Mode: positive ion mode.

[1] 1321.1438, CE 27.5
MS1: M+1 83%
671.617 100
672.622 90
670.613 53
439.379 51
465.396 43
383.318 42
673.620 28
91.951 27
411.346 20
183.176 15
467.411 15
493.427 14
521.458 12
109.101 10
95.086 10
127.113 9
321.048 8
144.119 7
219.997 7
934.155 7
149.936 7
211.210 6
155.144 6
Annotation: Small ions: 109.101 C8H13+, 95.086 C7H11+. No confident formula. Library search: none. Observed at 991 s.

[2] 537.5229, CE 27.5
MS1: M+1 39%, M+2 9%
71.086 100 C5H11+
57.070 94 C4H9+
85.101 73 C6H13+
57.034 44 C3H5O+
95.086 8 C7H11+
99.117 7 C7H15+
109.102 6 C8H13+
97.101 5 C7H13+
69.070 4 C5H9+
537.526 4 C35H69O3+ precursor
83.086 4
55.055 3
113.133 3
211.206 3
488.524 3
81.070 2
409.882 2
91.041 2
67.054 2
341.084 2
84.083 2
Annotation: Ion formula probably C35H69O3+. Observed at 990 s.

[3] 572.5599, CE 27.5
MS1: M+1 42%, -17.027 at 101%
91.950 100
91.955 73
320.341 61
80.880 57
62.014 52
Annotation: Reads as inorganic or metal-containing ion. Observed at 994 s.

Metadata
Source: Mus musculus
Mass spectrometer: Thermo Q Exactive Orbitrap
Medium: linoleic acid-enriched diet
Material: blood plasma
Treatment: vehicle
Sample: chromatography: Reversed phase; Thermo Acclaim C30 (150 x 2.1mm,3um)
Title: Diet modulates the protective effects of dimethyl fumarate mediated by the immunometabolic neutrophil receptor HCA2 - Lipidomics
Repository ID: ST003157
